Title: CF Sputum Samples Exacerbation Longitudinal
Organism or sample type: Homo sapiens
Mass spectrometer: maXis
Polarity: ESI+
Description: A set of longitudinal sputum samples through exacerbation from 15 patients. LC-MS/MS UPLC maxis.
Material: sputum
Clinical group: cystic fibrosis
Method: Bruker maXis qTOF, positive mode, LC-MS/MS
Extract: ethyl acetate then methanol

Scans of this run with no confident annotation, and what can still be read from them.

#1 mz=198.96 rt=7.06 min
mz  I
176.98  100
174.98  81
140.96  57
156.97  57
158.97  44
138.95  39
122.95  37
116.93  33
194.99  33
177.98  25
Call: Likely inorganic or metal-containing ion. Confidence 0.80.

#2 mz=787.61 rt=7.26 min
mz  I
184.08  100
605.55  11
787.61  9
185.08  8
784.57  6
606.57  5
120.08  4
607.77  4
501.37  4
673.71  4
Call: Best ion formula, uncertain: C44H85NO8P+. The selected precursor is its M+1 isotope peak. Confidence 0.67.

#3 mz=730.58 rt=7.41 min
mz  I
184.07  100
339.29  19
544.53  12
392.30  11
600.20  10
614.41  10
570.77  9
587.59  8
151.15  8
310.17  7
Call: Best ion formula, uncertain: C41H81NO7P+.

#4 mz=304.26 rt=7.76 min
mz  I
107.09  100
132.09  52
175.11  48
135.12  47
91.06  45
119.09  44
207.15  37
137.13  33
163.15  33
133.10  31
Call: Best ion formula, uncertain: C20H34NO+.

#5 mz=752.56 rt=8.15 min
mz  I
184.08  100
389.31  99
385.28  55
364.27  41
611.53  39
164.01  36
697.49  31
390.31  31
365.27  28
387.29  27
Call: Best ion formula, uncertain: C43H79NO7P+.

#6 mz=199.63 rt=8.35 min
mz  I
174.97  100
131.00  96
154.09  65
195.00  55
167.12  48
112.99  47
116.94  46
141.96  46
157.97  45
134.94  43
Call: Likely inorganic or metal-containing ion. Confidence 0.65.

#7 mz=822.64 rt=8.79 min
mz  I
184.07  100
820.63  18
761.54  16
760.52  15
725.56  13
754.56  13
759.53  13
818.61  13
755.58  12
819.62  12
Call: Best ion formula, uncertain: C48H89NO7P+.

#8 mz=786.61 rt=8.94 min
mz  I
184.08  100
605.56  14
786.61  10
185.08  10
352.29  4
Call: Best ion formula, uncertain: C44H85NO8P+. Class: Glycerophospholipids. Confidence 0.80.

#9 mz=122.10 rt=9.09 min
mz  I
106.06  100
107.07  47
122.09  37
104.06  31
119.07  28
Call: Ion formula C8H12N+; adduct and structure open. A better scan would help confirm this.

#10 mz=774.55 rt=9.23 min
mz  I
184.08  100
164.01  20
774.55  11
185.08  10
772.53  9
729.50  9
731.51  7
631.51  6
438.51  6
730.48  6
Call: Best ion formula, uncertain: C43H78NNaO7P+. Another ion of the same compound would help confirm this. Confidence 0.64.

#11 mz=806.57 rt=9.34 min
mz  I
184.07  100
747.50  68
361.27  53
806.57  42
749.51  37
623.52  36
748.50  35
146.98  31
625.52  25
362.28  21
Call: Best ion formula, uncertain: C46H81NO8P+.

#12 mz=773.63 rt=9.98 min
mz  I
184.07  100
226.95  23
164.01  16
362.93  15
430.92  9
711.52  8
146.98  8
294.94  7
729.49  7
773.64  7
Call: Tentatively the lipid PC O-36:2 (C44H86NO7P, [M+H]+). The selected precursor is its M+1 isotope peak. Confidence 0.59.

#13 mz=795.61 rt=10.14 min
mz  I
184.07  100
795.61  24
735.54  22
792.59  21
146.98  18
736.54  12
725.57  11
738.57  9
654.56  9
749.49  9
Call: Tentatively the lipid PC O-38:5 (C46H84NO7P, [M+H]+). The selected precursor is its M+1 isotope peak. Confidence 0.60.

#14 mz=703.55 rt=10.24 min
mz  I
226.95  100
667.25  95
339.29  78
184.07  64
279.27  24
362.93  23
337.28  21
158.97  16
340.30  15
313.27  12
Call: Best ion formula, uncertain: C39H77NO7P+. The selected precursor is its M+1 isotope peak.

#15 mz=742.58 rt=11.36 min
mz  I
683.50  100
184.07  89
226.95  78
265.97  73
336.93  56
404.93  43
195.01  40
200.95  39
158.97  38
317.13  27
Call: Best ion formula, uncertain: C42H81NO7P+. A better scan would help confirm this.

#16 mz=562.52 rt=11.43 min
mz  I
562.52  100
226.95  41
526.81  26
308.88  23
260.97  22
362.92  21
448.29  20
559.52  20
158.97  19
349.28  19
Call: Likely inorganic or metal-containing ion. Confidence 0.65.

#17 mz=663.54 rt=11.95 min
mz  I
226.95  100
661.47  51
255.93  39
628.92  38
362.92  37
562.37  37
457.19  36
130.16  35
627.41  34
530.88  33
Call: Likely inorganic or metal-containing ion. Confidence 0.65.

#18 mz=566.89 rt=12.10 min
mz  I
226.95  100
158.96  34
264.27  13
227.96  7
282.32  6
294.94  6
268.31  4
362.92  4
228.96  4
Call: Likely inorganic or metal-containing ion. Confidence 0.65.

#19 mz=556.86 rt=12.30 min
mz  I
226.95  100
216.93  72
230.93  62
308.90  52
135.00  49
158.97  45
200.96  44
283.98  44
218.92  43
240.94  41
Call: Likely inorganic or metal-containing ion. Confidence 0.65.

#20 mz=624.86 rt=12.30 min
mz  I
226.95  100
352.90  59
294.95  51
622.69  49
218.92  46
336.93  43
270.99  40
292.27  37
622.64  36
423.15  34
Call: Likely inorganic or metal-containing ion. Confidence 0.65.

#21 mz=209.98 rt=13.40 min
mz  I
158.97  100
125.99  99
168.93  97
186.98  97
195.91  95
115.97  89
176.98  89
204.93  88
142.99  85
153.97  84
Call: Likely inorganic or metal-containing ion. Confidence 0.65.

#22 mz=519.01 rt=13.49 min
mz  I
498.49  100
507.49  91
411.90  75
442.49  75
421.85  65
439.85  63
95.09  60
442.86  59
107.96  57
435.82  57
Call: Likely inorganic or metal-containing ion. Confidence 0.65.
